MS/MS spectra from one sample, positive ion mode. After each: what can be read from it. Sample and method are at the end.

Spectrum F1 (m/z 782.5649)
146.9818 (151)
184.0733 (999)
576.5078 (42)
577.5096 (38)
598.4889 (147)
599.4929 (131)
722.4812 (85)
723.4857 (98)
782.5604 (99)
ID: Tentative composition C42H82NNaO8P+. Confidence 0.64. Retention 19.1 min.
Fragment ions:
  146.9818: C2H5NaO4P+
  782.5604: precursor

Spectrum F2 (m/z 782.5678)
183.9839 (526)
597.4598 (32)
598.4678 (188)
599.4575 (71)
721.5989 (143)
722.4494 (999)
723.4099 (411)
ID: Tentative composition C44H81NO8P+. A better scan would help confirm this. Much of the strong signal is not assigned to this ion. Retention 19.3 min.

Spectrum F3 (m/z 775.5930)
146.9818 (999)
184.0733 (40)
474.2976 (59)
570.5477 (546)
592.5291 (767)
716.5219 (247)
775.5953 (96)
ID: Tentative composition C42H84N2O8P+. A better scan would help confirm this. Confidence 0.76. Retention 19.4 min.
Fragment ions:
  474.2976: C24H45NO6P+
  592.5291: C37H70NO4+
  716.5219: C39H75NO8P+
  775.5953: precursor

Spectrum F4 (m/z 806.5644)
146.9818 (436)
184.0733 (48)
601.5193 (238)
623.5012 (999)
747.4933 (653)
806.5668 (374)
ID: Probably PC 36:3, C44H82NO8P, as [M+Na]+. Confidence 0.84. Retention 19.6 min.
Fragment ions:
  146.9818: C2H5NaO4P+
  601.5193: C39H69O4+
  747.4933: C41H73NaO8P+
  806.5668: precursor

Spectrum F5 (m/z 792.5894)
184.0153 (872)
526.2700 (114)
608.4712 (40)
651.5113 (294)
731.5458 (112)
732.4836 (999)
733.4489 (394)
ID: Tentative composition C46H83NO7P+. A better scan would help confirm this. Much of the strong signal is not assigned to this ion. Retention 20.1 min.

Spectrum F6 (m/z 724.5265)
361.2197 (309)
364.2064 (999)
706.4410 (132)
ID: Tentative composition C41H75NO7P+. A better scan would help confirm this. Retention 20.2 min.

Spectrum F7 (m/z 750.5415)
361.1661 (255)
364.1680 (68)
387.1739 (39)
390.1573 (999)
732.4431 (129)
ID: Tentative composition C43H77NO7P+. A better scan would help confirm this. Retention 20.4 min.

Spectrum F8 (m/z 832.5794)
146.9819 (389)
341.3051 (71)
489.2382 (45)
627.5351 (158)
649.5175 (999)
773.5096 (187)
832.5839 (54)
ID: Tentatively the lipid PC 38:4 (C46H84NO8P, [M+Na]+). Confidence 0.50. Retention 20.6 min.
Fragment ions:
  146.9819: C2H5NaO4P+
  341.3051: C21H41O3+
  489.2382: C25H39NaO6P+
  627.5351: C41H71O4+
  773.5096: C43H75NaO8P+
  832.5839: precursor

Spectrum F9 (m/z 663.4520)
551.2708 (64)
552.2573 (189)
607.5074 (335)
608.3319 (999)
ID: Composition C42H64O4P+; not identified further. A better scan would help confirm this. Much of the strong signal is not assigned to this ion. Retention 21.0 min.

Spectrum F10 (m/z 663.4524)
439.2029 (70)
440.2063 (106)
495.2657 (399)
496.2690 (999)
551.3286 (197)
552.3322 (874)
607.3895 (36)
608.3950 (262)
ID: Likely Tris(2,4-di-tert-butylphenyl)phosphate, CC(C)(C)c1ccc(OP(=O)(Oc2ccc(C(C)(C)C)cc2C(C)(C)C)Oc2ccc(C(C)(C)C)cc2C(C)(C)C)c(C(C)(C)C)c1 (C42H63O4P, [M+H]+). Retention 21.1 min.

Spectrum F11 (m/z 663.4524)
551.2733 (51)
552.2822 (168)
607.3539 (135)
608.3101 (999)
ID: Composition C42H64O4P+; not identified further. A better scan would help confirm this. Much of the strong signal is not assigned to this ion. Retention 21.1 min.

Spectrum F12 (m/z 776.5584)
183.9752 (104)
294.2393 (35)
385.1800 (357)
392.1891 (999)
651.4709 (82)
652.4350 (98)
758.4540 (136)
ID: Composition C45H79NO7P+; not identified further. Class: Glycerophospholipids. A better scan would help confirm this. Confidence 0.97. Retention 21.4 min.
Fragment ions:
  385.1800: C26H25O3+
  652.4350: C36H63NO7P+

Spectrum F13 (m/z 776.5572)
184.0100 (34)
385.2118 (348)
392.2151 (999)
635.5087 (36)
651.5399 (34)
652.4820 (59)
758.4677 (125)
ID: Composition C45H79NO7P+; not identified further. A better scan would help confirm this. Confidence 0.98. Retention 21.5 min.

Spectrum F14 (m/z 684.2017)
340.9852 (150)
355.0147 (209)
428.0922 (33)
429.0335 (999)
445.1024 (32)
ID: Likely siloxane background ion. A better scan would help confirm this. Confidence 0.93. Retention 21.6 min.

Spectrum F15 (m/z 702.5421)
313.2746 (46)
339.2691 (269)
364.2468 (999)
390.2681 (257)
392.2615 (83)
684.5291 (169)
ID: Composition C39H77NO7P+; not identified further. Class: Glycerophospholipids. A better scan would help confirm this. Confidence 0.97. Retention 21.7 min.
Fragment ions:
  313.2746: C19H37O3+
  339.2691: C24H35O+
  364.2468: C21H34NO4+

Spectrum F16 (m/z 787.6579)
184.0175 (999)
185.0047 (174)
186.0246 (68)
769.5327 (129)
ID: Tentative composition C45H90N2O6P+. The selected precursor is its M+2 isotope peak. Retention 22.2 min.

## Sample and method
Instrument: LTQ Velos ETD
Study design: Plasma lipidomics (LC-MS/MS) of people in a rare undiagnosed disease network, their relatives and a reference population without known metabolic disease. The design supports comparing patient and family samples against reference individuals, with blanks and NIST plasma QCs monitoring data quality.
Method: LC-MS/MS lipidomics positive mode
Run type: pooled QC
Study: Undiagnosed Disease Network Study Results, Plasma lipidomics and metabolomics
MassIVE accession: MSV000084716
